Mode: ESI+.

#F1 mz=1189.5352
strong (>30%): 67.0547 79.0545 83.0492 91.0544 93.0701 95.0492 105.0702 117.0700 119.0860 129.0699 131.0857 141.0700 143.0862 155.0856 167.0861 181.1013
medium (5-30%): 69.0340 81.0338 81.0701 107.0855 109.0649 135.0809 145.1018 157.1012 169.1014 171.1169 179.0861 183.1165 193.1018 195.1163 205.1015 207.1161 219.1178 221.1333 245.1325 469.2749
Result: Low-mass fragments fit 171.1169 C13H15+, 169.1014 C13H13+, 157.1012 C12H13+, 155.0856 C12H11+, 145.1018 C11H13+, 143.0862 C11H11+, 141.0700 C11H9+, 131.0857 C10H11+, 129.0699 C10H9+, 119.0860 C9H11+, 117.0700 C9H9+, 107.0855 C8H11+, 105.0702 C8H9+, 93.0701 C7H9+, 91.0544 C7H7+, 81.0701 C6H9+, 79.0545 C6H7+, 69.0340 C4H5O+, 67.0547 C5H7+. Commonly read as 91.0544 (benzyl or tropylium), though other structures fit. RT = 4.0 min

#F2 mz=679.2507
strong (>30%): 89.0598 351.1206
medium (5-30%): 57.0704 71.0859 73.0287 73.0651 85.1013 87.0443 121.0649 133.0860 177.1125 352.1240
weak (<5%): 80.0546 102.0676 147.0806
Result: Tentative composition C38H40NaO10+. Estimated probability 0.59. RT = 4.1 min.
Peak assignments: 57.0704 C4H9+; 71.0859 C5H11+; 73.0287 C3H5O2+; 73.0651 C4H9O+; 85.1013 C6H13+; 87.0443 C4H7O2+; 121.0649 C8H9O+; 147.0806 C10H11O+

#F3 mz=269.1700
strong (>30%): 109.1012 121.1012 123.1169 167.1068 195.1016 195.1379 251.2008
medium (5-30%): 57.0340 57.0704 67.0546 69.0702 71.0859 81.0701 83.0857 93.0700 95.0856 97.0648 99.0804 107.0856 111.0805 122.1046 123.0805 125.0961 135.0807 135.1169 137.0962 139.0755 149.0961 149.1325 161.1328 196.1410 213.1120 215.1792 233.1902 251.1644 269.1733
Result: Low-mass fragments fit 161.1328 C12H17+, 149.1325 C11H17+, 135.1169 C10H15+, 123.1169 C9H15+, 121.1012 C9H13+, 109.1012 C8H13+, 107.0856 C8H11+, 95.0856 C7H11+, 93.0700 C7H9+, 83.0857 C6H11+, 81.0701 C6H9+, 71.0859 C5H11+, 69.0702 C5H9+, 67.0546 C5H7+, 57.0704 C4H9+, 57.0340 C3H5O+. RT = 3.8 min

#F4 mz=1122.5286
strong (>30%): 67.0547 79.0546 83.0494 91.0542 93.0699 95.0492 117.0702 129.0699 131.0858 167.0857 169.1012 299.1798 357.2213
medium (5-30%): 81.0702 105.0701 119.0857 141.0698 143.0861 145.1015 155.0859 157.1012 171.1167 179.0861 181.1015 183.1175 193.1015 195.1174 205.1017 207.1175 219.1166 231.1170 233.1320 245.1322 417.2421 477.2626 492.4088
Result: Low-mass fragments fit 171.1167 C13H15+, 169.1012 C13H13+, 157.1012 C12H13+, 155.0859 C12H11+, 145.1015 C11H13+, 143.0861 C11H11+, 141.0698 C11H9+, 131.0858 C10H11+, 129.0699 C10H9+, 119.0857 C9H11+, 117.0702 C9H9+, 105.0701 C8H9+, 93.0699 C7H9+, 91.0542 C7H7+, 81.0702 C6H9+, 79.0546 C6H7+, 67.0547 C5H7+. Commonly read as 91.0542 (benzyl or tropylium), though other structures fit. RT = 3.8 min

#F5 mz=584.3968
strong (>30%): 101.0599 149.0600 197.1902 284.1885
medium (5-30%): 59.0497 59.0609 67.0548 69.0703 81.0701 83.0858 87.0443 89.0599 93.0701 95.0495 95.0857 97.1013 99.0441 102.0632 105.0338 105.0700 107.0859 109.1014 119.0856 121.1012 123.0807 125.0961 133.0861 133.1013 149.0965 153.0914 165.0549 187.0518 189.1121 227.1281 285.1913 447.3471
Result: Low-mass fragments fit 133.1013 C10H13+, 121.1012 C9H13+, 119.0856 C9H11+, 109.1014 C8H13+, 107.0859 C8H11+, 105.0700 C8H9+, 97.1013 C7H13+, 95.0857 C7H11+, 93.0701 C7H9+, 89.0599 C4H9O2+, 87.0443 C4H7O2+, 83.0858 C6H11+, 81.0701 C6H9+, 69.0703 C5H9+, 67.0548 C5H7+, 59.0609 C2H7N2+, 59.0497 C3H7O+. Commonly read as 89.0599 (polyethylene glycol unit), though other structures fit. RT = 3.8 min

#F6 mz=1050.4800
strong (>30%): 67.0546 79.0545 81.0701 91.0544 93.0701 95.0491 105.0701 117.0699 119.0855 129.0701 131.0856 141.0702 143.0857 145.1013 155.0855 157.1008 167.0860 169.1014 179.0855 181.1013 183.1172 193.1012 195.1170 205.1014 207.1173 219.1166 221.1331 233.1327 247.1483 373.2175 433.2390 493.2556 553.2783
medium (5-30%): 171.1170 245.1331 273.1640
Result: Low-mass fragments fit 171.1170 C13H15+, 169.1014 C13H13+, 157.1008 C12H13+, 155.0855 C12H11+, 145.1013 C11H13+, 143.0857 C11H11+, 141.0702 C11H9+, 131.0856 C10H11+, 129.0701 C10H9+, 119.0855 C9H11+, 117.0699 C9H9+, 105.0701 C8H9+, 93.0701 C7H9+, 91.0544 C7H7+, 81.0701 C6H9+, 79.0545 C6H7+, 67.0546 C5H7+. Commonly read as 91.0544 (benzyl or tropylium), though other structures fit. RT = 4.0 min

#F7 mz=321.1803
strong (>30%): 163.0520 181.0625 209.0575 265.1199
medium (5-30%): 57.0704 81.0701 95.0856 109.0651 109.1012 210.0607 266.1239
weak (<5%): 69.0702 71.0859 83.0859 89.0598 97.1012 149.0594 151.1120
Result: Tentative composition C17H25N2O4+. This spectrum alone may not be enough to confirm it. RT = 4.0 min

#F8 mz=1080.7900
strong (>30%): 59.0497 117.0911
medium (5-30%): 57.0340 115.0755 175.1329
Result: [M+NH4]+ of C54H110O19; best candidate, uncertain: CC(O)COC(C)COC(C)COC(C)COC(C)COC(C)COC(C)COC(C)COC(C)COC(C)COC(C)COC(C)COC(C)COC(C)COC(C)COC(C)COC(C)COC(C)CO. Estimated probability 0.56. RT = 4.9 min.
Structure candidates for C54H110O19 [M+NH4]+, most likely first: CC(O)COC(C)COC(C)COC(C)COC(C)COC(C)COC(C)COC(C)COC(C)COC(C)COC(C)COC(C)COC(C)COC(C)COC(C)COC(C)COC(C)COC(C)CO: 0.56; not listed: 0.44
Peak assignments: 57.0340 C3H5O+; 59.0497 C3H7O+; 115.0755 C6H11O2+; 117.0911 C6H13O2+; 175.1329 C9H19O3+

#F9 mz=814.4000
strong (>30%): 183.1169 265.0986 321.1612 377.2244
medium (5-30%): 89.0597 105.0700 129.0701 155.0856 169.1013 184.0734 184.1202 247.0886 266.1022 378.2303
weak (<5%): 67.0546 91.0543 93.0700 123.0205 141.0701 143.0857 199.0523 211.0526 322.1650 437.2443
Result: Low-mass fragments fit 169.1013 C13H13+, 155.0856 C12H11+, 129.0701 C10H9+, 105.0700 C8H9+, 89.0597 C4H9O2+. RT = 4.0 min

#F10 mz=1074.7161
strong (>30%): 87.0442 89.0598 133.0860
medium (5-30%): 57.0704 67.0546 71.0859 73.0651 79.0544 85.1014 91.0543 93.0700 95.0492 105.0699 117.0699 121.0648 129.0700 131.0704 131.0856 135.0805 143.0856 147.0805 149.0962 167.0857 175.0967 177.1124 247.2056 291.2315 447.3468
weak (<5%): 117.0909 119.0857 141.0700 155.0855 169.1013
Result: Low-mass fragments fit 143.0856 C11H11+, 131.0856 C10H11+, 129.0700 C10H9+, 117.0699 C9H9+, 105.0699 C8H9+, 93.0700 C7H9+, 91.0543 C7H7+, 89.0598 C4H9O2+, 87.0442 C4H7O2+, 85.1014 C6H13+, 79.0544 C6H7+, 71.0859 C5H11+, 67.0546 C5H7+, 57.0704 C4H9+. Commonly read as 89.0598 (polyethylene glycol unit), though other structures fit. RT = 4.4 min

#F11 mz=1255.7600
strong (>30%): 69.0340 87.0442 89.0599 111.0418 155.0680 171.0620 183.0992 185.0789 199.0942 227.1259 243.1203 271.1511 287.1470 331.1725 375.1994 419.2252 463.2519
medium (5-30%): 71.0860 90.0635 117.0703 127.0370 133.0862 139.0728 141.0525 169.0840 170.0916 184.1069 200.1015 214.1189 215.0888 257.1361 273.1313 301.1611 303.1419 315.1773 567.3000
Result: Low-mass fragments fit 117.0703 C9H9+, 89.0599 C4H9O2+, 87.0442 C4H7O2+, 71.0860 C5H11+. Commonly read as 89.0599 (polyethylene glycol unit), though other structures fit. RT = 4.3 min

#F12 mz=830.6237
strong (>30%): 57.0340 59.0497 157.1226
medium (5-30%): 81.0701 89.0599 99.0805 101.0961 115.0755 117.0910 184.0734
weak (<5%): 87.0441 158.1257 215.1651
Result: Tentative composition C42H88NO14+. Estimated probability 0.56. RT = 4.9 min.
Structure candidates for C42H84O14 [M+NH4]+, most likely first: C=CCOCC(C)OCC(C)OCC(C)OCC(C)OCC(C)OCC(C)OCC(C)OCC(C)OCC(C)OCC(C)OCC(C)OCC(C)OCC(C)O (in silico): 0.08; C=CCOC(C)COC(C)COC(C)COC(C)COC(C)COC(C)COC(C)COC(C)COC(C)COC(C)COC(C)COC(C)COC(C)CO (in silico): 0.05; not listed: 0.87
Peak assignments: 57.0340 C3H5O+; 59.0497 C3H7O+; 81.0701 C6H9+; 87.0441 C4H7O2+; 89.0599 C4H9O2+; 99.0805 C6H11O+; 101.0961 C6H13O+; 115.0755 C6H11O2+; 117.0910 C6H13O2+; 157.1226 C9H17O2+; 184.0734 C9H12O4+•; 215.1651 C12H23O3+

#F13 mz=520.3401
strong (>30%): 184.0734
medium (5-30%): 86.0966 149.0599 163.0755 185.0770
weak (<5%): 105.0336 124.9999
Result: C26H51NO7P+; most likely C26H50NO7P as [M+H]+. No structure assigned. Likely class: Glycerophospholipids. Estimated probability 0.89. RT = 3.9 min.
Peak assignments: 86.0966 C5H12N+; 105.0336 C7H5O+; 124.9999 C2H6O4P+; 149.0599 C9H9O2+; 163.0755 C10H11O2+; 184.0734 C5H15NO4P+

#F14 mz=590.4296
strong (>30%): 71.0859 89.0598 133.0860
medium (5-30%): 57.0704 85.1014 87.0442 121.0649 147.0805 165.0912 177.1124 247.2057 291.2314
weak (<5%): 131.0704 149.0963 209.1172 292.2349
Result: Tentatively CCCCCCCCCc1ccc(OCCOCCOCCOCCOCCOCCOCCOCCO)cc1 or a related isomer (C31H56O9, [M+NH4]+). Estimated probability 0.52. RT = 4.5 min.
Structure candidates for C31H56O9 [M+NH4]+, most likely first: CCCCCCCCCc1ccc(OCCOCCOCCOCCOCCOCCOCCOCCO)cc1: 0.30; CCCCCCC(C)(C)c1ccc(OCCOCCOCCOCCOCCOCCOCCOCCO)cc1: 0.20; not listed: 0.50
Peak assignments: 57.0704 C4H9+; 71.0859 C5H11+; 85.1014 C6H13+; 87.0442 C4H7O2+; 121.0649 C8H9O+; 131.0704 C6H11O3+; 147.0805 C10H11O+; 149.0963 C10H13O+; 165.0912 C10H13O2+; 209.1172 C12H17O3+; 247.2057 C17H27O+; 291.2314 C19H31O2+

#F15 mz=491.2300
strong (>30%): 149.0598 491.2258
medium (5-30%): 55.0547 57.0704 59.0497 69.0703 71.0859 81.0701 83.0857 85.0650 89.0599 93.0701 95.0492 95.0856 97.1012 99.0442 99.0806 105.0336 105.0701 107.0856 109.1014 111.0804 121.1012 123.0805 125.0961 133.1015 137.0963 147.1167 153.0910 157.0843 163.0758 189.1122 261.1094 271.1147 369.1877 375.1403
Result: Low-mass fragments fit 147.1167 C11H15+, 133.1015 C10H13+, 121.1012 C9H13+, 109.1014 C8H13+, 107.0856 C8H11+, 105.0701 C8H9+, 97.1012 C7H13+, 95.0856 C7H11+, 93.0701 C7H9+, 89.0599 C4H9O2+, 83.0857 C6H11+, 81.0701 C6H9+, 71.0859 C5H11+, 69.0703 C5H9+, 59.0497 C3H7O+, 57.0704 C4H9+, 55.0547 C4H7+. Commonly read as 89.0599 (polyethylene glycol unit), though other structures fit. RT = 3.8 min

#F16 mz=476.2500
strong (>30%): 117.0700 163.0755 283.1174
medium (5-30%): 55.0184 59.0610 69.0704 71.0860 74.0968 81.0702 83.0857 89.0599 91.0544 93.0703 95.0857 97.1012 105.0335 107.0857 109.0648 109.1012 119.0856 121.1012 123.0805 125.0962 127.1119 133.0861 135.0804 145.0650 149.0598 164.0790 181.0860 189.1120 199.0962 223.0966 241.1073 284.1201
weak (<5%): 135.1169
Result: Tentative composition C22H38NO10+. Estimated probability 0.59. RT = 3.8 min.
Peak assignments: 55.0184 C3H3O+; 69.0704 C5H9+; 71.0860 C5H11+; 81.0702 C6H9+; 83.0857 C6H11+; 89.0599 C4H9O2+; 91.0544 C7H7+; 93.0703 C7H9+; 95.0857 C7H11+; 97.1012 C7H13+; 105.0335 C7H5O+; 107.0857 C8H11+; 109.0648 C7H9O+; 109.1012 C8H13+; 117.0700 C9H9+; 119.0856 C9H11+; 121.1012 C9H13+; 123.0805 C8H11O+; 125.0962 C8H13O+; 127.1119 C8H15O+; 133.0861 C6H13O3+; 135.0804 C9H11O+; 135.1169 C10H15+; 145.0650 C10H9O+; 149.0598 C9H9O2+; 163.0755 C10H11O2+; 181.0860 C10H13O3+; 189.1120 C9H17O4+; 199.0962 C10H15O4+; 223.0966 C12H15O4+; 241.1073 C12H17O5+; 283.1174 C14H19O6+

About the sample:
Organism: Homo sapiens
Instrument: Q Exactive
Method: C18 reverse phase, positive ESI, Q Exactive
Extract: ethanol-water (9:1)
Time: day 4
Material: feces
